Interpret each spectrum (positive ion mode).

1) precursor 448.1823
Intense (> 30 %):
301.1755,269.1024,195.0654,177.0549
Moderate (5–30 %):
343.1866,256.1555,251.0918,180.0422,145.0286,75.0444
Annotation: Tentatively COc1cc(C=CC(=O)OCC(CO)OC2OC(CO)C(O)C(O)C2O)ccc1O or a related isomer (C19H26O11, [M+NH4]+). Confidence 0.50. Observed at 1.9 min.
Peak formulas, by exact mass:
- m/z 269.1024 C13H17O6+
- m/z 256.1555 C13H22NO4+
- m/z 251.0918 C13H15O5+
- m/z 195.0654 C10H11O4+
- m/z 177.0549 C10H9O3+
- m/z 145.0286 C9H5O2+
- m/z 75.0444 C3H7O2+

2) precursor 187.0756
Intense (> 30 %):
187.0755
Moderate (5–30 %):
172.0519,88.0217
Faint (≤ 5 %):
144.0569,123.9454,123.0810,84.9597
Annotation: The ion is C12H11O2+. This ion alone may not settle the call. Observed at 1.9 min.

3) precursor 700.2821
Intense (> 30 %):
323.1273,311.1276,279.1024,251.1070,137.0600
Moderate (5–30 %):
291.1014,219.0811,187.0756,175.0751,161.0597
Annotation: Tentatively COc1cc(C2Oc3c(OC)cc(C=CCOC4OC(CO)C(O)C(O)C4O)cc3C2CO)ccc1OC1OC(CO)C(O)C(O)C1O or a related isomer (C32H42O16, [M+NH4]+). Confidence 0.53. Observed at 2.2 min.
Peak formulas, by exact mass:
- m/z 323.1273 C20H19O4+
- m/z 311.1276 C19H19O4+
- m/z 291.1014 C19H15O3+
- m/z 279.1024 C18H15O3+
- m/z 251.1070 C17H15O2+
- m/z 219.0811 C16H11O+
- m/z 187.0756 C12H11O2+
- m/z 175.0751 C11H11O2+
- m/z 161.0597 C10H9O2+
- m/z 137.0600 C8H9O2+

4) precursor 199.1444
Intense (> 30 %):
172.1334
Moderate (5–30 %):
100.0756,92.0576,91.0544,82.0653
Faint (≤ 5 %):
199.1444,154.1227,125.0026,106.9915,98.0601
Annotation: The ion is C10H19N2O2+. A better scan would help confirm this. Confidence 0.94. Observed at 2.3 min.
Peak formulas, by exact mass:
- m/z 199.1444 C10H19N2O2+ precursor
- m/z 172.1334 C9H18NO2+
- m/z 100.0756 C5H10NO+
- m/z 91.0544 C7H7+
- m/z 82.0653 C5H8N+

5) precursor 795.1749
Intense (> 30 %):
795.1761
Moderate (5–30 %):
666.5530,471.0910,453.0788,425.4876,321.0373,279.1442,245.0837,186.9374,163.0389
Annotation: Likely formula C36H36O19 ([M+Na]+, ion C36H36NaO19+). Confidence 0.72. Observed at 2.3 min.
Peak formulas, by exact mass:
- m/z 795.1761 C36H36NaO19+ precursor
- m/z 453.0788 C21H18NaO10+
- m/z 321.0373 C16H10NaO6+
- m/z 279.1442 C12H23O7+
- m/z 163.0389 C9H7O3+
Structure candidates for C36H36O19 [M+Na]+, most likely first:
- CC1OC(Oc2cc(O)c3c(=O)c(OC4OC(COC(=O)C=Cc5ccc(O)c(O)c5)C(O)C(O)C4O)c(-c4ccc(O)c(O)c4)oc3c2)C(O)C(O)C1O 0.09
- O=C(C=Cc1ccc(O)c(O)c1)OCC1OC(Oc2c(-c3ccc(O)cc3)oc3cc(OC4OC(CO)C(O)C(O)C4O)cc(O)c3c2=O)C(O)C(O)C1O 0.06
- CC1OC(Oc2c(-c3ccc(O)c(OC4OC(COC(=O)C=Cc5ccc(O)c(O)c5)C(O)C(O)C4O)c3)oc3cc(O)cc(O)c3c2=O)C(O)C(O)C1O 0.03
- other 0.82

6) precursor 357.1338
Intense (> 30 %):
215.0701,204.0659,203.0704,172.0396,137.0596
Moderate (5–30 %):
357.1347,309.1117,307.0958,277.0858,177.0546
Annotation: The ion is C20H21O6+. Confidence 1.00. Observed at 2.4 min.
Peak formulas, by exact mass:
- m/z 357.1347 C20H21O6+ precursor
- m/z 309.1117 C19H17O4+
- m/z 307.0958 C19H15O4+
- m/z 277.0858 C18H13O3+
- m/z 215.0701 C13H11O3+
- m/z 203.0704 C12H11O3+
- m/z 177.0546 C10H9O3+
- m/z 137.0596 C8H9O2+
Structure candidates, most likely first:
- Balanophonin, COc1cc(C2Oc3c(OC)cc(C=CC=O)cc3C2CO)ccc1O as [M+H]+ 0.17
- Erythro-Guaiacylglycerol-beta-coniferyl aldehyde ether, COc1cc(C(O)C(CO)Oc2ccc(C=CC=O)cc2OC)ccc1O as [M+H-H2O]+ 0.04
- Pluviatilol, COc1cc(C2OCC3C(c4ccc5c(c4)OCO5)OCC23)ccc1O as [M+H]+ 0.03
- other 0.76

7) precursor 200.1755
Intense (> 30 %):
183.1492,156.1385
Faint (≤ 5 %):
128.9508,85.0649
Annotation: Best ion formula, uncertain: C10H22N3O+. Confidence 0.51. Observed at 2.9 min.
Peak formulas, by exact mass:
- m/z 183.1492 C10H19N2O+
- m/z 156.1385 C9H18NO+

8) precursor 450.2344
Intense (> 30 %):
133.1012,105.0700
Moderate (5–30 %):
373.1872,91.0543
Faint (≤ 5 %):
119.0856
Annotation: Likely formula C20H32O10 ([M+NH4]+, ion C20H36NO10+). A better scan would help confirm this. Confidence 0.82. Observed at 4.2 min.
Peak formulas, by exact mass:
- m/z 373.1872 C18H29O8+
- m/z 133.1012 C10H13+
- m/z 119.0856 C9H11+
- m/z 105.0700 C8H9+
- m/z 91.0543 C7H7+
Structure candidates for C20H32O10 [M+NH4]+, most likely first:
- 5,6,7,8-tetraacetyloxydodecanoic acid, CCCCC(OC(C)=O)C(OC(C)=O)C(OC(C)=O)C(CCCC(=O)O)OC(C)=O 0.07
- CC(=O)OCCC(CC(CC(CC(C)OC(C)=O)OC(C)=O)OC(C)=O)OC(C)=O (in silico) 0.04
- other 0.89

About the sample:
Sample origin: Cucumis melo
Acquired on: q-exactive
Sample: time: 45 days plant; treatment: seed bacterization with Bacillus subtilis 3610; material: stem
Study: Bacterized plants 2 - control and 3610
Keywords: Bacillus, melon
